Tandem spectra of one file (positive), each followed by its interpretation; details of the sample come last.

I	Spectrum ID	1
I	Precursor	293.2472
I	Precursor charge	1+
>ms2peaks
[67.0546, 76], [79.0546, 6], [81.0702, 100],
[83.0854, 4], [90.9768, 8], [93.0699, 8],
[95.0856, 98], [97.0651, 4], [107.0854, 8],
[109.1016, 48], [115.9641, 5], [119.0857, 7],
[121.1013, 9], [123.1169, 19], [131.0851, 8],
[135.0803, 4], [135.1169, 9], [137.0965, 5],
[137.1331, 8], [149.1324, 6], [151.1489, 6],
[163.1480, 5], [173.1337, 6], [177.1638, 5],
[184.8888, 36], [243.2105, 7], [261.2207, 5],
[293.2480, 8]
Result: Tentatively the lipid FA 18:3 methyl ester (C19H32O2, [M+H]+). tR 7.3 min.
Peaks: 67.0546 = C5H7+ | 79.0546 = C6H7+ | 81.0702 = C6H9+ | 83.0854 = C6H11+ | 93.0699 = C7H9+ | 95.0856 = C7H11+ | 107.0854 = C8H11+ | 109.1016 = C8H13+ | 119.0857 = C9H11+ | 121.1013 = C9H13+ | 123.1169 = C9H15+ | 131.0851 = C10H11+ | 135.0803 = C9H11O+ | 135.1169 = C10H15+ | 137.0965 = C9H13O+ | 137.1331 = C10H17+ | 149.1324 = C11H17+ | 151.1489 = C11H19+ | 163.1480 = C12H19+ | 177.1638 = C13H21+ | 243.2105 = C18H27+ (loss of CH6O2) | 261.2207 = C18H29O+ (loss of CH4O) | 293.2480 = C19H33O2+ precursor

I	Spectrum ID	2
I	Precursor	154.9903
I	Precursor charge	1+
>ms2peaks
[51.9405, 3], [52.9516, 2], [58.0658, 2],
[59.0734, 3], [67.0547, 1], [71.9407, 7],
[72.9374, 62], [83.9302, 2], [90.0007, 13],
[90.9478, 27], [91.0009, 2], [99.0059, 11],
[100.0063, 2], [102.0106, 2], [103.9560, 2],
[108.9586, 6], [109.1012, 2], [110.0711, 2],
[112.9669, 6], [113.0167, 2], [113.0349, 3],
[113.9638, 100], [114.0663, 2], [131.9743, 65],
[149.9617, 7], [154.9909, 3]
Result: Reads as inorganic or metal-containing ion. tR 7.3 min.

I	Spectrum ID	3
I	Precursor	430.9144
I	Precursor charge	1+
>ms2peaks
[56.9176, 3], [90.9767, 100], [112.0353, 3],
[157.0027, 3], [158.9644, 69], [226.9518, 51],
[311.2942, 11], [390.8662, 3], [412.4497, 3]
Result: Probably not a sample metabolite as such: salt cluster ion, C6H6O12Na7+. tR 7.4 min.

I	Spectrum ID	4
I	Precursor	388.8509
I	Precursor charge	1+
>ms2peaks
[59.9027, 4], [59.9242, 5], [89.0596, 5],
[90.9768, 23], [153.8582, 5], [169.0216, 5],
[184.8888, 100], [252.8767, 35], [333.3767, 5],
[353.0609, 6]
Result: Reads as inorganic or metal-containing ion. tR 7.4 min.

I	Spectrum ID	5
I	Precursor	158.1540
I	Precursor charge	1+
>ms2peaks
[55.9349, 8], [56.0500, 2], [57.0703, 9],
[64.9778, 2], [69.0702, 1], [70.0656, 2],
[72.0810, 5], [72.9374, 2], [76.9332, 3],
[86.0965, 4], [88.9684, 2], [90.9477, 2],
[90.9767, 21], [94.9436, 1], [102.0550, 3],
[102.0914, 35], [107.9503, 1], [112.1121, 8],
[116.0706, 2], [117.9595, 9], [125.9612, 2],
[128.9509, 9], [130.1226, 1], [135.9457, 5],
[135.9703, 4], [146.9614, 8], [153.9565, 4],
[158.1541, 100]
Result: Tentative composition C9H20NO+. This scan alone may not settle the call. tR 7.4 min.

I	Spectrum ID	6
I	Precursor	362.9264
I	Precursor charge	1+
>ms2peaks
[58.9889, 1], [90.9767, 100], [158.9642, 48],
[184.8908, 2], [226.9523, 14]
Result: Probably not a sample metabolite as such: salt cluster ion, C5H5O10Na6+. tR 7.5 min.

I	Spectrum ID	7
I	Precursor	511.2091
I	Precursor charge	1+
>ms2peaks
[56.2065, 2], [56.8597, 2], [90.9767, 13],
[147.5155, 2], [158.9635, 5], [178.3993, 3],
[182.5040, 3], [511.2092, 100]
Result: Tentative composition C30H32NaO6+. This scan alone may not settle the call. tR 7.5 min.

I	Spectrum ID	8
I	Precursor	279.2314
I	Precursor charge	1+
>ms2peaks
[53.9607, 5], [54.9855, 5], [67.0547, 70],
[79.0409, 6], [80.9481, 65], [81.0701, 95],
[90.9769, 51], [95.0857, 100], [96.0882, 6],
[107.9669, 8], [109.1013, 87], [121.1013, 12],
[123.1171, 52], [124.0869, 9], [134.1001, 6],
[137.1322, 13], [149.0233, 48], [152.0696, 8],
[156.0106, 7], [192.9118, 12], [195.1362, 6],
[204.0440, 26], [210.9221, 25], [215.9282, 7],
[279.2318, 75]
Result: Tentatively the lipid FA 18:2;O (C18H32O3, [M+H-H2O]+). tR 7.5 min.
Peaks: 67.0547 = C5H7+ | 81.0701 = C6H9+ | 95.0857 = C7H11+ | 109.1013 = C8H13+ | 121.1013 = C9H13+ | 123.1171 = C9H15+ | 137.1322 = C10H17+ | 279.2318 = C18H31O2+ precursor

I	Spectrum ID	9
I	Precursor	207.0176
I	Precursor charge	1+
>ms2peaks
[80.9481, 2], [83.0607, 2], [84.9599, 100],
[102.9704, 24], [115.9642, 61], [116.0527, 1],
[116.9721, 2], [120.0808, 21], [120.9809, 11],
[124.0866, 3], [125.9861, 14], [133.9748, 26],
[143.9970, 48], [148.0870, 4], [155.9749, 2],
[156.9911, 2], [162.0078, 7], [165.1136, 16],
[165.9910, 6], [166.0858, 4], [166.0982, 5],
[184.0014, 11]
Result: Reads as inorganic or metal-containing ion. tR 7.5 min.

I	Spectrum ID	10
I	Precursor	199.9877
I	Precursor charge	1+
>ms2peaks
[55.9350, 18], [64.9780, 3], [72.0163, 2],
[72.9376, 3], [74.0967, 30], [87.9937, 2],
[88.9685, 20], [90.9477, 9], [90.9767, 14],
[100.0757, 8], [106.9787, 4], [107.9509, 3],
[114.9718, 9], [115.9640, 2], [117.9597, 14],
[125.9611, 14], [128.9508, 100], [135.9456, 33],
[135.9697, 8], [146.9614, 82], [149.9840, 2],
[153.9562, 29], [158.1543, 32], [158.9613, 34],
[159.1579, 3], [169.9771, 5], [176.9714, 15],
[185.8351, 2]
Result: Reads as inorganic or metal-containing ion. tR 7.5 min.

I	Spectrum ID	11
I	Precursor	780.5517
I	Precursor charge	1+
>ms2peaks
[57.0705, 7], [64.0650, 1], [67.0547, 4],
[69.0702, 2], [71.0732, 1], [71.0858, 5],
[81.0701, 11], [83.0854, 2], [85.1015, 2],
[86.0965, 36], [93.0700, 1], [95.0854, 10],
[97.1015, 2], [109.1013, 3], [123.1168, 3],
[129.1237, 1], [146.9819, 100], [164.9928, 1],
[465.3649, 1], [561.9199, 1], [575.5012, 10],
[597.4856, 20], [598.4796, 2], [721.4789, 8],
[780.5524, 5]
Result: C42H80NNaO8P+; most likely C42H80NO8P as [M+Na]+. No structure assigned. Likely class: Glycerophospholipids. tR 7.5 min.
Peaks: 57.0705 = C4H9+ | 67.0547 = C5H7+ | 71.0858 = C5H11+ | 81.0701 = C6H9+ | 86.0965 = C5H12N+ | 95.0854 = C7H11+ | 146.9819 = C2H5NaO4P+ | 575.5012 = C35H68NaO4+ | 721.4789 = C39H71NaO8P+ (loss of C3H9N) | 780.5524 = C42H80NNaO8P+ precursor

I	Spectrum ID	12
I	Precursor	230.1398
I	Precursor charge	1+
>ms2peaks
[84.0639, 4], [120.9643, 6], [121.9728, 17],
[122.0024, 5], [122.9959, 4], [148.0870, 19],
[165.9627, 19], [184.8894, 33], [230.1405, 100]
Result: Tentative composition C12H16N5+. This ion alone may not settle the call. tR 7.5 min.

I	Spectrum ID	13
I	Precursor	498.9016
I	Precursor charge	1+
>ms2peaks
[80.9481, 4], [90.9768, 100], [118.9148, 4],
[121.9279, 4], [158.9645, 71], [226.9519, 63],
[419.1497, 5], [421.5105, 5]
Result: Probably not a sample metabolite as such: salt cluster ion, C7H3O10F6Na6+. tR 7.6 min.

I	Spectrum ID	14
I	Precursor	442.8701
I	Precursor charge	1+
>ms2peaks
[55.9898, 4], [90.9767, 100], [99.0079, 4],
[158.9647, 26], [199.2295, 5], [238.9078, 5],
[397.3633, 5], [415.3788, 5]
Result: Reads as inorganic or metal-containing ion. tR 7.6 min.

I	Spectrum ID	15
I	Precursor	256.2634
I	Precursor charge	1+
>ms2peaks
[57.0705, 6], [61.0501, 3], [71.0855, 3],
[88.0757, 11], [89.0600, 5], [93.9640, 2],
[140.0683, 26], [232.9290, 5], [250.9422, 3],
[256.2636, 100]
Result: Tentative composition C16H34NO+. tR 7.6 min.

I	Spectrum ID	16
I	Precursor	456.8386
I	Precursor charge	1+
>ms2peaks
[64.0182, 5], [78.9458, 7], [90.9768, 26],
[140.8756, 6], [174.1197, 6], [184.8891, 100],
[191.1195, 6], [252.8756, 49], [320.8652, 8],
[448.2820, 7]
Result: Reads as inorganic or metal-containing ion. tR 7.6 min.

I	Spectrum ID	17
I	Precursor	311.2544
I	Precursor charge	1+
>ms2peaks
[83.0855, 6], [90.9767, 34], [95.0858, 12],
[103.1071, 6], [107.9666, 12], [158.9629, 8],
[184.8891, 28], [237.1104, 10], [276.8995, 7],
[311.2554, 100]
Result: Fragments with one fitting formula: 95.0858 C7H11+, 83.0855 C6H11+. tR 7.6 min.

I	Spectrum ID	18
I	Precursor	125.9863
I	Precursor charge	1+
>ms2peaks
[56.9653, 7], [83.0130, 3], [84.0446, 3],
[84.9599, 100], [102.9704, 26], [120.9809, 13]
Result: Probably not a sample metabolite as such: calcium adduct ion, CaC3H4NO2+. tR 7.6 min.

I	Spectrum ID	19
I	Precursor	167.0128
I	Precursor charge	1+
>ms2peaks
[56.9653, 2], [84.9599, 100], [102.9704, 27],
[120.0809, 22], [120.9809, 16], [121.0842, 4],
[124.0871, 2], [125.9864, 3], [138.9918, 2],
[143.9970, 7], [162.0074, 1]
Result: Probably not a sample metabolite as such: calcium adduct ion, CaC5H7N2O2+. tR 7.6 min.
